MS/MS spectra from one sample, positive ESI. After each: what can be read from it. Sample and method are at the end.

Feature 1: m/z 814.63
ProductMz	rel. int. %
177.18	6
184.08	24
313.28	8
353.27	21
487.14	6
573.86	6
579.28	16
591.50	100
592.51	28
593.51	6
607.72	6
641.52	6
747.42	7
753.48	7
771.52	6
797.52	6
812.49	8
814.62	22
Ion formula probably C46H89NO8P+. RT 800 s.

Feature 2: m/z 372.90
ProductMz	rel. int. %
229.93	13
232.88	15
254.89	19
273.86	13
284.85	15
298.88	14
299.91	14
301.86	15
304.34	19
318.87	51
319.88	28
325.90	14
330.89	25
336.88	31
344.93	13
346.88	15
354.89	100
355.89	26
Likely inorganic or metal-containing ion. Estimated probability 0.65. RT 766 s.

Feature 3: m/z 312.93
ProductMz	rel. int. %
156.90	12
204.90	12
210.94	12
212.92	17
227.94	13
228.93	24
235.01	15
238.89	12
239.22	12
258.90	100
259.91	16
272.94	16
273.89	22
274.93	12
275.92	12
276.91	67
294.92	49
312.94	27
Likely inorganic or metal-containing ion. Estimated probability 0.65. RT 768 s.

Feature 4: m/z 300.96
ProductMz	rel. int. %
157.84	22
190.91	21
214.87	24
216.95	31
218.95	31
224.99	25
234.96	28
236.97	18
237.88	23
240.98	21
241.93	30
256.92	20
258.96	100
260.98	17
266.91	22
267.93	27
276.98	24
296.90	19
Likely inorganic or metal-containing ion. Estimated probability 0.65. RT 760 s.

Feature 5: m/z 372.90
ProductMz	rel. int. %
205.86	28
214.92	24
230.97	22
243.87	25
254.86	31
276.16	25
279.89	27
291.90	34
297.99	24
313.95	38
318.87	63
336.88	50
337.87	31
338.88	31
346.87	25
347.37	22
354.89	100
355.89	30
Likely inorganic or metal-containing ion. Estimated probability 0.65. RT 770 s.

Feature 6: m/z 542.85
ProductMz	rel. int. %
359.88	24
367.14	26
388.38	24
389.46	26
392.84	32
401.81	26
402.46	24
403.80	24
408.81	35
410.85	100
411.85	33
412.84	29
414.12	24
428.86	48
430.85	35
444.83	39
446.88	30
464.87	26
Likely inorganic or metal-containing ion. Estimated probability 0.65. RT 761 s.

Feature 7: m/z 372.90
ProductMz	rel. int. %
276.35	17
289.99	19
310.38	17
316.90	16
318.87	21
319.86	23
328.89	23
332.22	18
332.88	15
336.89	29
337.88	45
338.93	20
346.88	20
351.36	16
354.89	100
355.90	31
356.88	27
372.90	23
Likely inorganic or metal-containing ion. Estimated probability 0.65. RT 777 s.

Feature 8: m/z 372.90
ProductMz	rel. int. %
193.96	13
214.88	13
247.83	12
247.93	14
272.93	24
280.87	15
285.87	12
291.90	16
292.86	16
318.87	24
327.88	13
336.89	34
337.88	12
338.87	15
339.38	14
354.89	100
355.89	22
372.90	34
Likely inorganic or metal-containing ion. Estimated probability 0.65. RT 784 s.

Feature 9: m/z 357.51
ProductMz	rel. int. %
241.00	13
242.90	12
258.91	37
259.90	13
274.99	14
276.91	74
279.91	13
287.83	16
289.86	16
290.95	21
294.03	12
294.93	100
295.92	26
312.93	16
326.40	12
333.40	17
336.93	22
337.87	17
Likely inorganic or metal-containing ion. Estimated probability 0.65. RT 753 s.

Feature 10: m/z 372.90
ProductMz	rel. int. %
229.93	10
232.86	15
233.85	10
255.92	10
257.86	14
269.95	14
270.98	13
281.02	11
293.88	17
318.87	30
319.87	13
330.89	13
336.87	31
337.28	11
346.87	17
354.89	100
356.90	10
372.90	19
Likely inorganic or metal-containing ion. Estimated probability 0.65. RT 780 s.

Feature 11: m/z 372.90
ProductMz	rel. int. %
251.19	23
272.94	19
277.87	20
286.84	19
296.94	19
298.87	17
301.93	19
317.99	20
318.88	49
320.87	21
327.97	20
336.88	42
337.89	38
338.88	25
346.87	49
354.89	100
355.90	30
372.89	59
Likely inorganic or metal-containing ion. Estimated probability 0.65. RT 785 s.

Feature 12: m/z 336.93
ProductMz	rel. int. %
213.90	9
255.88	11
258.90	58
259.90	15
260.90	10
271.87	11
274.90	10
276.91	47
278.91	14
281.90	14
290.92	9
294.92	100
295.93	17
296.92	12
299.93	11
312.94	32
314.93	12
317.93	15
Likely inorganic or metal-containing ion. Estimated probability 0.65. RT 123 s.

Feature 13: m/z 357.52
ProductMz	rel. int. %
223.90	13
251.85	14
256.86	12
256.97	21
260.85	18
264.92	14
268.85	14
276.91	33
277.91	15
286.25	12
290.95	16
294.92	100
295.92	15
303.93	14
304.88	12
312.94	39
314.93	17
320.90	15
Likely inorganic or metal-containing ion. Estimated probability 0.65. RT 755 s.

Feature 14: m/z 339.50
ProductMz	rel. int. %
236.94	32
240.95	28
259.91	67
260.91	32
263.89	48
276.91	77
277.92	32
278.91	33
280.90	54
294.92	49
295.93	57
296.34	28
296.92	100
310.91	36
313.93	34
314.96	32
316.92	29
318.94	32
Likely inorganic or metal-containing ion. Estimated probability 0.65. RT 746 s.

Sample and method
Source: Cyanobacteria
MS platform: microTOF LC
Preparation in this study: Crude extracts and 75% and 100% MeOH fractions after C8 chromatography; analysed by LC-MS on a microTOF LC instrument.
Sample metadata: method: microTOF LC; setting: freshwater; material: culture extract
Title: Freshwater Cyanobacteria Crudes and Fractions University of Hawaii at Manoa
